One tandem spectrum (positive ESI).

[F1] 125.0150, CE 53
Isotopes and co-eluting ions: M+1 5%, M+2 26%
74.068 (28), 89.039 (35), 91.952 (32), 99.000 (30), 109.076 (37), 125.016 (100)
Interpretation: Tentative composition C7H6Cl+. A better scan would help confirm this. Retention time: 15.3 min.

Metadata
Source: Rattus norvegicus
Instrument: Thermo Q Exactive Orbitrap
Treatment: fluoxetine
Health: control (group housed)
Dose: 15 mg/kg/day
Time: 3 weeks treatment
Material: serum
Sample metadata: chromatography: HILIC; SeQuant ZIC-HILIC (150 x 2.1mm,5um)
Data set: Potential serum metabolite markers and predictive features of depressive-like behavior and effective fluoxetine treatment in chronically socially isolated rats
